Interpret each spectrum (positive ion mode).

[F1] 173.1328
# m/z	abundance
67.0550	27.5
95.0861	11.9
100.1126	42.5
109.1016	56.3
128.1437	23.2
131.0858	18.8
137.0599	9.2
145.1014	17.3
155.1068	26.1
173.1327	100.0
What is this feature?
Fragments with one fitting formula: 145.1014 C11H13+, 131.0858 C10H11+, 95.0861 C7H11+, 67.0550 C5H7+. No formula scored well. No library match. RT = 2680 s

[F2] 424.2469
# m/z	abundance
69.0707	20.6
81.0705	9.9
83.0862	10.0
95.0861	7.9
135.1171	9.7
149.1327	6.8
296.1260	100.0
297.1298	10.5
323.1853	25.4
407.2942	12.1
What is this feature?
Fragments with one fitting formula: 149.1327 C11H17+, 95.0861 C7H11+, 83.0862 C6H11+, 81.0705 C6H9+, 69.0707 C5H9+. No formula scored well. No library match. RT = 2704 s

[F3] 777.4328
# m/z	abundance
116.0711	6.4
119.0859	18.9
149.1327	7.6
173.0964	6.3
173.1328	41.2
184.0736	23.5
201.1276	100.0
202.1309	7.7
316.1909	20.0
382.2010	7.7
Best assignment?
Fragments with one fitting formula: 149.1327 C11H17+, 119.0859 C9H11+, 116.0711 C5H10NO2+. No formula scored well. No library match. RT = 2667 s

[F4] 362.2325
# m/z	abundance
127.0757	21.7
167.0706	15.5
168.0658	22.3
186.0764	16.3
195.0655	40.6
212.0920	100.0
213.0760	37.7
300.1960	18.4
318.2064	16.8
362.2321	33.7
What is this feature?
No formula scored well. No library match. RT = 2687 s

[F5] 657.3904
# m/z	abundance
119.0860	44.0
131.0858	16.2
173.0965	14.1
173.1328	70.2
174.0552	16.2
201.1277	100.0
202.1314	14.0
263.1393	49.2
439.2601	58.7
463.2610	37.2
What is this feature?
Fragments with one fitting formula: 131.0858 C10H11+, 119.0860 C9H11+. No formula scored well. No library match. RT = 2687 s

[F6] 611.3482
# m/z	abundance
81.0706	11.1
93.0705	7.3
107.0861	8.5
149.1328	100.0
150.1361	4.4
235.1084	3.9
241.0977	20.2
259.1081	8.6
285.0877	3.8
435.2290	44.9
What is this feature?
Fragments with one fitting formula: 149.1328 C11H17+, 107.0861 C8H11+, 93.0705 C7H9+, 81.0706 C6H9+. No formula scored well. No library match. RT = 2709 s

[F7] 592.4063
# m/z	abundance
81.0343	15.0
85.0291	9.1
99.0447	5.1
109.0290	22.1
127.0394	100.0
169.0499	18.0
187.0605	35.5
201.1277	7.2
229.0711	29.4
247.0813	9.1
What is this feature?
Fragments with one fitting formula: 127.0394 C6H7O3+, 109.0290 C6H5O2+, 99.0447 C5H7O2+, 85.0291 C4H5O2+, 81.0343 C5H5O+. No formula scored well. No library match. RT = 2686 s

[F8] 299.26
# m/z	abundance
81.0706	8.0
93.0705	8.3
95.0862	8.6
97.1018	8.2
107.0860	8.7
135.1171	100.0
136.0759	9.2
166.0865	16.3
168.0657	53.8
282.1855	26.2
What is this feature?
Fragments with one fitting formula: 97.1018 C7H13+, 95.0862 C7H11+, 93.0705 C7H9+, 81.0706 C6H9+. No formula scored well. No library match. RT = 2675 s

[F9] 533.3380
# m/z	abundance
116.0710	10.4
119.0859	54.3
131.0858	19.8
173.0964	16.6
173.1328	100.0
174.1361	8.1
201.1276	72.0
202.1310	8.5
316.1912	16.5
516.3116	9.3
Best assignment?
Fragments with one fitting formula: 131.0858 C10H11+, 119.0859 C9H11+, 116.0710 C5H10NO2+. No formula scored well. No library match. RT = 2706 s

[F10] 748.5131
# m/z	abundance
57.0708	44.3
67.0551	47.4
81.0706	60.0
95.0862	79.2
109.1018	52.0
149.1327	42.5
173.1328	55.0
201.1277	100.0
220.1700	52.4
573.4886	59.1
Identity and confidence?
Fragments with one fitting formula: 109.1018 C8H13+, 95.0862 C7H11+, 81.0706 C6H9+, 67.0551 C5H7+, 57.0708 C4H9+. No formula scored well. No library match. RT = 2668 s

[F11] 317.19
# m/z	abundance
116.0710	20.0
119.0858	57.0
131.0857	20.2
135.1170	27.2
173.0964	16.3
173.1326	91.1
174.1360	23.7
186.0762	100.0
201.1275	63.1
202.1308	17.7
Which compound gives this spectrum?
Fragments with one fitting formula: 131.0857 C10H11+, 119.0858 C9H11+, 116.0710 C5H10NO2+. No formula scored well. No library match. RT = 2707 s

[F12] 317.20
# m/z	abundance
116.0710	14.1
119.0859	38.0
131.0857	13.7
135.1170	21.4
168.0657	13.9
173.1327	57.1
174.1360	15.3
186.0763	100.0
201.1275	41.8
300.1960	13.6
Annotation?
Fragments with one fitting formula: 131.0857 C10H11+, 119.0859 C9H11+, 116.0710 C5H10NO2+. No formula scored well. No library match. RT = 2685 s

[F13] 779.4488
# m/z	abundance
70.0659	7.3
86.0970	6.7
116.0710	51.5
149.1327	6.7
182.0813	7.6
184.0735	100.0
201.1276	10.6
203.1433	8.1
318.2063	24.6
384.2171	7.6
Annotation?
Fragments with one fitting formula: 149.1327 C11H17+, 116.0710 C5H10NO2+, 86.0970 C5H12N+, 70.0659 C4H8N+. No formula scored well. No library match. RT = 2688 s

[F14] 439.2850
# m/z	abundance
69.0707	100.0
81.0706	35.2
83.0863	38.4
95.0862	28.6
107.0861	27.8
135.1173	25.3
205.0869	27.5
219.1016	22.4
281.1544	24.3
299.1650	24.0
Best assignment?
Fragments with one fitting formula: 107.0861 C8H11+, 95.0862 C7H11+, 83.0863 C6H11+, 81.0706 C6H9+, 69.0707 C5H9+. No formula scored well. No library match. RT = 2670 s

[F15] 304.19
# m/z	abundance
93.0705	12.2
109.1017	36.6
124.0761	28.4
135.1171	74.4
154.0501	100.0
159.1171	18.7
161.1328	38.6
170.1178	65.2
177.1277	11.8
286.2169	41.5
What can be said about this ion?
Fragments with one fitting formula: 161.1328 C12H17+, 159.1171 C12H15+, 124.0761 C7H10NO+, 109.1017 C8H13+, 93.0705 C7H9+. No formula scored well. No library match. RT = 2669 s

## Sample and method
Source: Aspergillus aculeatus
Instrument: Q Exactive
Title: FAC-MS A terreus
